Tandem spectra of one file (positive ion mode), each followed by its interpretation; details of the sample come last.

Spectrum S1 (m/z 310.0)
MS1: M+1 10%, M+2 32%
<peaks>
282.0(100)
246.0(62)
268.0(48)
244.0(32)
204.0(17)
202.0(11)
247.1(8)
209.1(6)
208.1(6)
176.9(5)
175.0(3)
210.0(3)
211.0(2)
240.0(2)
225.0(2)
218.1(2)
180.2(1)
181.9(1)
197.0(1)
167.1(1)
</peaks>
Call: Likely inorganic or metal-containing ion. This scan alone may not settle the call. Confidence 0.78. RT 55.8 min. Energy setting: 35.

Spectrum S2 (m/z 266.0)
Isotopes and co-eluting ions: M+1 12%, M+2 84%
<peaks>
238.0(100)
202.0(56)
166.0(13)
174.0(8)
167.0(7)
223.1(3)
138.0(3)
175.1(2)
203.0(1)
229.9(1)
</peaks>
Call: Likely inorganic or metal-containing ion. This scan alone may not settle the call. Confidence 0.78. RT 55.8 min. Energy setting: 35.

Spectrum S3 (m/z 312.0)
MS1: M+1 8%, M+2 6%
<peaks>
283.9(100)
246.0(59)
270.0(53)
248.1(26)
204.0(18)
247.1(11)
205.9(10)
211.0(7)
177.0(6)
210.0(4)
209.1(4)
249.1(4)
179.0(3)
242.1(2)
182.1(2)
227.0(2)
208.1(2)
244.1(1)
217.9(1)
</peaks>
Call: Likely metal adduct ion. This scan alone may not settle the call. Confidence 0.69. RT 55.9 min. Energy setting: 35.

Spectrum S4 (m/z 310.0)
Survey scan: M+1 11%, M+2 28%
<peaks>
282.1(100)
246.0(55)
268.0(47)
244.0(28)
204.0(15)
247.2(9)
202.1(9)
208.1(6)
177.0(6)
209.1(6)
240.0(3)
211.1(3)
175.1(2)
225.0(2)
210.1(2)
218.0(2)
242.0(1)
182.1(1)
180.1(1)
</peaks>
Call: Likely inorganic or metal-containing ion. This scan alone may not settle the call. Confidence 0.78. RT 55.9 min. Energy setting: 35.

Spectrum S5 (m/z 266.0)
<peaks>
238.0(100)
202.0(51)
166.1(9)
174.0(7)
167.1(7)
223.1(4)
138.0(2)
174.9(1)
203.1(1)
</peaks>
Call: Likely inorganic or metal-containing ion. Confidence 0.80. RT 55.9 min. Energy setting: 35.

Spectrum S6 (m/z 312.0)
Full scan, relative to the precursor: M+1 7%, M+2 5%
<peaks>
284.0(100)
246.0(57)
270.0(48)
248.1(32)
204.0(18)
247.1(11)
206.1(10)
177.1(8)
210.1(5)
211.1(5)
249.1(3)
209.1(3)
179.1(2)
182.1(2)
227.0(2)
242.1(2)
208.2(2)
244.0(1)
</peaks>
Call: Likely inorganic or metal-containing ion. This scan alone may not settle the call. Confidence 0.78. RT 55.9 min. Energy setting: 35.

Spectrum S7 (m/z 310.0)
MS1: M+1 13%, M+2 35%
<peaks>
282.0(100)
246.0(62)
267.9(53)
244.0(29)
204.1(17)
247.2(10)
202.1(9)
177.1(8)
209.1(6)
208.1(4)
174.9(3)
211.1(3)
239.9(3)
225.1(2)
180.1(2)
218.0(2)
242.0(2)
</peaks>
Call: Likely inorganic or metal-containing ion. This scan alone may not settle the call. Confidence 0.78. RT 55.8 min. Energy setting: 35.

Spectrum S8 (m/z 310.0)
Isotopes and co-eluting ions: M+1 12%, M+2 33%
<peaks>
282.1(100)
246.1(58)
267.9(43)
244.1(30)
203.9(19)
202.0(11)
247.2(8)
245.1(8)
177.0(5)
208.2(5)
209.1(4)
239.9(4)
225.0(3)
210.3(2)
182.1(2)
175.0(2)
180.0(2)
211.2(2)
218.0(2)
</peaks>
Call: Likely inorganic or metal-containing ion. This scan alone may not settle the call. Confidence 0.78. RT 55.8 min. Energy setting: 35.

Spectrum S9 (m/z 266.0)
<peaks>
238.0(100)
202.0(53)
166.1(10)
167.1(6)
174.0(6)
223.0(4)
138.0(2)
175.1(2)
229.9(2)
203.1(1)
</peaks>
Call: Likely inorganic or metal-containing ion. This scan alone may not settle the call. Confidence 0.78. RT 55.8 min. Energy setting: 35.

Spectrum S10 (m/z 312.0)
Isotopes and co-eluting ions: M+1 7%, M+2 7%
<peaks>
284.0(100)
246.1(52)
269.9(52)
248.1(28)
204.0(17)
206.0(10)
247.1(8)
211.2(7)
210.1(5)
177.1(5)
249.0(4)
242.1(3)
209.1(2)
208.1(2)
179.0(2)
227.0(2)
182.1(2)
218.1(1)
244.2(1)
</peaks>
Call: Likely inorganic or metal-containing ion. This scan alone may not settle the call. Confidence 0.78. RT 55.8 min. Energy setting: 35.

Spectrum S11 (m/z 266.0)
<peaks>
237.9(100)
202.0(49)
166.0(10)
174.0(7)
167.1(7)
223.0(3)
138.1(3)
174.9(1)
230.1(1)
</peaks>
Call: Likely inorganic or metal-containing ion. This scan alone may not settle the call. Confidence 0.78. RT 55.8 min. Energy setting: 35.

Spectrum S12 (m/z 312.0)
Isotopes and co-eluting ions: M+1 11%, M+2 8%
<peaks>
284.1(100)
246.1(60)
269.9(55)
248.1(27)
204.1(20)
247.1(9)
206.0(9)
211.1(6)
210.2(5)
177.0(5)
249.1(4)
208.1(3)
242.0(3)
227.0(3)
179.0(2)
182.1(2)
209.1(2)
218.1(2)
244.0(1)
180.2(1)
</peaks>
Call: Likely inorganic or metal-containing ion. This scan alone may not settle the call. Confidence 0.78. RT 55.8 min. Energy setting: 35.

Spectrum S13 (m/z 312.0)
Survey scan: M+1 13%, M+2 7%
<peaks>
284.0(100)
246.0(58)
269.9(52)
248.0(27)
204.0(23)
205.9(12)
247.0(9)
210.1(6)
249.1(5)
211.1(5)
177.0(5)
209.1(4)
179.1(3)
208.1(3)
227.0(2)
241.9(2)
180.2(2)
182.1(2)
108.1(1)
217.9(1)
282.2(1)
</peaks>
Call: Likely metal adduct ion. This scan alone may not settle the call. Confidence 0.69. RT 55.8 min. Energy setting: 35.

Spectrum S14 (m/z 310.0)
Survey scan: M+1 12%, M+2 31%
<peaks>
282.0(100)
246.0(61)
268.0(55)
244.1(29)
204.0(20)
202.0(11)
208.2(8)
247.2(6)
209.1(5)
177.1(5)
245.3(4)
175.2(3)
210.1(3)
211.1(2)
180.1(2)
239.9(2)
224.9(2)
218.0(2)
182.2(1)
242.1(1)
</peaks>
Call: Likely inorganic or metal-containing ion. This scan alone may not settle the call. Confidence 0.78. RT 55.8 min. Energy setting: 35.

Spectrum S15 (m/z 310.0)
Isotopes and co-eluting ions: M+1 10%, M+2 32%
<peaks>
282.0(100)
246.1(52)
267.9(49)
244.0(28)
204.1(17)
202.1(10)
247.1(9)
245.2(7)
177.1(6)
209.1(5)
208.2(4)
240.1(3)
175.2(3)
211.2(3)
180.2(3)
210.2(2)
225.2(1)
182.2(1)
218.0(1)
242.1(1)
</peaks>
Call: Likely inorganic or metal-containing ion. This scan alone may not settle the call. Confidence 0.78. RT 55.7 min. Energy setting: 35.

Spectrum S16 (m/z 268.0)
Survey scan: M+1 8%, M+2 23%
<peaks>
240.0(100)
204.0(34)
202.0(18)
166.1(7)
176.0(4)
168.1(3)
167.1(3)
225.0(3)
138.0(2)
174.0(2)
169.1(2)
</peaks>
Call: Likely inorganic or metal-containing ion. This scan alone may not settle the call. Confidence 0.78. RT 55.7 min. Energy setting: 35.

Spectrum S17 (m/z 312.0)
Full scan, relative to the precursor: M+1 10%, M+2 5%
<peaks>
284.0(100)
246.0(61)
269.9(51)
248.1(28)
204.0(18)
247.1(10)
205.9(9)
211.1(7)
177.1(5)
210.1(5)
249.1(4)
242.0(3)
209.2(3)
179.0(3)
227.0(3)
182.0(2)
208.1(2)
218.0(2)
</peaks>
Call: Likely inorganic or metal-containing ion. This scan alone may not settle the call. Confidence 0.78. RT 55.8 min. Energy setting: 35.

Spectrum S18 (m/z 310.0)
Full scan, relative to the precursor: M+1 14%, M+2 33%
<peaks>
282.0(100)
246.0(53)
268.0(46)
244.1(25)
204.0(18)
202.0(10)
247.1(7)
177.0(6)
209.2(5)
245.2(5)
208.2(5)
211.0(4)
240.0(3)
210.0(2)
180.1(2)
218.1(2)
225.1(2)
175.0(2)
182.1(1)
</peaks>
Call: Likely inorganic or metal-containing ion. This scan alone may not settle the call. Confidence 0.78. RT 55.9 min. Energy setting: 35.

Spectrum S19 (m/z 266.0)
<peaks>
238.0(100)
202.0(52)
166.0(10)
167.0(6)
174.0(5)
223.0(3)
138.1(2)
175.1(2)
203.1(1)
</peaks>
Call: Likely inorganic or metal-containing ion. This scan alone may not settle the call. Confidence 0.77. RT 55.9 min. Energy setting: 35.

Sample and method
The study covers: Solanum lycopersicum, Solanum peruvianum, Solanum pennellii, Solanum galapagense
MS platform: LTQ-FT (Thermo Fisher Scientific)
Sample: organism: Solanum peruvianum; cultivar: LA3858; tissue: fruit
Title: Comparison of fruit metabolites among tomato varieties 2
